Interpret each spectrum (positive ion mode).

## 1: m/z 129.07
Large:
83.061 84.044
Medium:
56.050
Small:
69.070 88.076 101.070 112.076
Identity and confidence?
Unassigned. Retention time: 4.8 min.

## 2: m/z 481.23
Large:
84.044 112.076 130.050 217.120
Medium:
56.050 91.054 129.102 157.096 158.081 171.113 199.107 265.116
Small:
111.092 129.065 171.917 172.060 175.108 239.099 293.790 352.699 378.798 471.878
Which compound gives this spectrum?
Small ions: 158.081 C7H12NO3+, 130.050 C5H8NO3+, 112.076 C6H10NO+, 91.054 C7H7+, 84.044 C4H6NO+, 56.050 C3H6N+. Possible markers: 91.054 (benzyl or tropylium), 84.044 (glutamate or glutamine fragment). Retention time: 4.9 min.

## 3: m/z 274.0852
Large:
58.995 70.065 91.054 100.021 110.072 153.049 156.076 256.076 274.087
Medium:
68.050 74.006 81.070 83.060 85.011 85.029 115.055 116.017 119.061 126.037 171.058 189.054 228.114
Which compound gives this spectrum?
Small ions: 119.061 C7H7N2+, 115.055 C9H7+, 110.072 C5H8N3+, 91.054 C7H7+, 85.029 C4H5O2+, 83.060 C4H7N2+, 81.070 C6H9+, 70.065 C4H8N+, 68.050 C4H6N+. Possible markers: 110.072 (histidine immonium), 91.054 (benzyl or tropylium), 70.065 (proline immonium). Retention time: 4.7 min.

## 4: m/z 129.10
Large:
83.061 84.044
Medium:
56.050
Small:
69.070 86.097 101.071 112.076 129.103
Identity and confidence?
Small ions: 83.061 C4H7N2+. Retention time: 4.8 min.

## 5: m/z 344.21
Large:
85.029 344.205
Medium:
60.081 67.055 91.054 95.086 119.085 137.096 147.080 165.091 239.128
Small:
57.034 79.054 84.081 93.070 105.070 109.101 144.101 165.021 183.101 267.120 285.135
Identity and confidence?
Small ions: 137.096 C9H13O+, 119.085 C9H11+, 95.086 C7H11+, 91.054 C7H7+, 85.029 C4H5O2+, 67.055 C5H7+, 60.081 C3H10N+, 57.034 C3H5O+. Possible markers: 91.054 (benzyl or tropylium), 85.029 (the acylcarnitine marker). Retention time: 4.7 min.

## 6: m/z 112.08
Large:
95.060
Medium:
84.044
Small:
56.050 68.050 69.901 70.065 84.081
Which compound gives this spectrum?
No annotation. Retention time: 4.8 min.

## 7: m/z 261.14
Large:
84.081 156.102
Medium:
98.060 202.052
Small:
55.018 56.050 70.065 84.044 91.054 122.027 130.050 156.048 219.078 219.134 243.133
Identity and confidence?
Small ions: 98.060 C5H8NO+, 84.081 C5H10N+, 56.050 C3H6N+, 55.018 C3H3O+. Possible markers: 84.081 (lysine or pipecolate immonium). Retention time: 4.9 min.

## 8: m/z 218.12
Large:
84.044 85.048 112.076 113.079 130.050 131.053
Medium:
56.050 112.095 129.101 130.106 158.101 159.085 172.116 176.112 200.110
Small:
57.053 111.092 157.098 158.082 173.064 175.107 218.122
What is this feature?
Small ions: 112.076 C6H10NO+, 84.044 C4H6NO+, 56.050 C3H6N+. Possible markers: 84.044 (glutamate or glutamine fragment). Retention time: 4.8 min.

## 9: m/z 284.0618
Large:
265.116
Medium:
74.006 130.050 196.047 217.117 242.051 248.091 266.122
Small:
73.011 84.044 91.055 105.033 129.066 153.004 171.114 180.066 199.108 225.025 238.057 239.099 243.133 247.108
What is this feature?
No confident match or formula. Retention time: 4.8 min.

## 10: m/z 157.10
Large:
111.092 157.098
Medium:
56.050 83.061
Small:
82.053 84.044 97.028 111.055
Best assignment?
Not annotated. Retention time: 4.8 min.

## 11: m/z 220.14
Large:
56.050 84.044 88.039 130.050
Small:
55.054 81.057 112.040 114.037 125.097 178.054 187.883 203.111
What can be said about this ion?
Unknown. Retention time: 5.0 min.

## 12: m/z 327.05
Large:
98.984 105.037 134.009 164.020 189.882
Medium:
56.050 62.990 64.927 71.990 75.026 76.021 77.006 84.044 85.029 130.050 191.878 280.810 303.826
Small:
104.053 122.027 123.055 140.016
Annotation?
Small ions: 130.050 C5H8NO3+, 85.029 C4H5O2+, 84.044 C4H6NO+, 56.050 C3H6N+. Possible markers: 84.044 (glutamate or glutamine fragment). Retention time: 4.8 min.

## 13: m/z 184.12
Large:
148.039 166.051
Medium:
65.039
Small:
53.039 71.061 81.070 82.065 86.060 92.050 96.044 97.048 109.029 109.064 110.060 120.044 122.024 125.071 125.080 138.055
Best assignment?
No annotation. Retention time: 4.8 min.

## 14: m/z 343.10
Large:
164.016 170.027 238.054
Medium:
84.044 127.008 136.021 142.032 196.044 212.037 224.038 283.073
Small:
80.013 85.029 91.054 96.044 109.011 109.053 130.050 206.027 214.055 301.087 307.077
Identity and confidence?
Small ions: 130.050 C5H8NO3+, 91.054 C7H7+, 85.029 C4H5O2+, 84.044 C4H6NO+. Retention time: 4.7 min.

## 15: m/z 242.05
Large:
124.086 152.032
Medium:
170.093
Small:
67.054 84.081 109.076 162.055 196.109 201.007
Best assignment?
Unknown. Retention time: 4.9 min.

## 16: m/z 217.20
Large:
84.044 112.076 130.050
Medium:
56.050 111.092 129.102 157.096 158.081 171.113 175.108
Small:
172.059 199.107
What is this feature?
Unassigned. Retention time: 4.9 min.

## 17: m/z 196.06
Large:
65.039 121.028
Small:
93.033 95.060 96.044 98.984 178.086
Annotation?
Small ions: 121.028 C7H5O2+, 96.044 C5H6NO+, 93.033 C6H5O+, 65.039 C5H5+. Retention time: 4.9 min.

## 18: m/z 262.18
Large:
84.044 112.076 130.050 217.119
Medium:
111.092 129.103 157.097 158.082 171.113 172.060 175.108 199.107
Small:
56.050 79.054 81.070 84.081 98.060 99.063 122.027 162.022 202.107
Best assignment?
Small ions: 112.076 C6H10NO+, 111.092 C6H11N2+, 98.060 C5H8NO+, 84.044 C4H6NO+, 79.054 C6H7+, 56.050 C3H6N+. Possible markers: 84.044 (glutamate or glutamine fragment). Retention time: 4.8 min.

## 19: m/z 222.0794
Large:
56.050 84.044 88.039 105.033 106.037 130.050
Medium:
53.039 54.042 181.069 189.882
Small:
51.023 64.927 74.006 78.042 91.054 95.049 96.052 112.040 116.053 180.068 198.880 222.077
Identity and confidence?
Small ions: 130.050 C5H8NO3+, 88.039 C3H6NO2+, 84.044 C4H6NO+, 56.050 C3H6N+, 53.039 C4H5+. Possible markers: 84.044 (glutamate or glutamine fragment). Retention time: 4.9 min.

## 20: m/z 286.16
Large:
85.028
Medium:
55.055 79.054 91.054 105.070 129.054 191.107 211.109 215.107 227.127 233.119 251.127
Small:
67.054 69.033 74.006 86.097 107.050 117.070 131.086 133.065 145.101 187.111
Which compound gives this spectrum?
Small ions: 105.070 C8H9+, 91.054 C7H7+, 86.097 C5H12N+, 85.028 C4H5O2+, 79.054 C6H7+, 69.033 C4H5O+, 55.055 C4H7+. Possible markers: 91.054 (benzyl or tropylium). Retention time: 4.8 min.

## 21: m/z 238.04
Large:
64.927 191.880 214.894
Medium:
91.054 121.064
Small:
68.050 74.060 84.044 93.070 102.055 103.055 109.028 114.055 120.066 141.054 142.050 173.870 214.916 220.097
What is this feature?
Reads as inorganic or metal-containing ion. Retention time: 4.8 min.

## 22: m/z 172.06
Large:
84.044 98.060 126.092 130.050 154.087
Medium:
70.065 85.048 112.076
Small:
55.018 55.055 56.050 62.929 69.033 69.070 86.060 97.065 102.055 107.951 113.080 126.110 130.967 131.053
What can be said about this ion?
Small ions: 130.050 C5H8NO3+, 112.076 C6H10NO+, 98.060 C5H8NO+, 86.060 C4H8NO+, 84.044 C4H6NO+, 70.065 C4H8N+, 69.070 C5H9+, 56.050 C3H6N+. Possible markers: 84.044 (glutamate or glutamine fragment), 70.065 (proline immonium). Retention time: 4.9 min.

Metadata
Organism or sample type: Homo sapiens
Acquired on: Q Exactive
Extract: chloroform/methanol/water (1:3:1)
Material: urine
Clinical group: resistant hypertension patients
Smoking: Smoker
Method: pHILIC, Q Exactive, positive mode MS/MS
Data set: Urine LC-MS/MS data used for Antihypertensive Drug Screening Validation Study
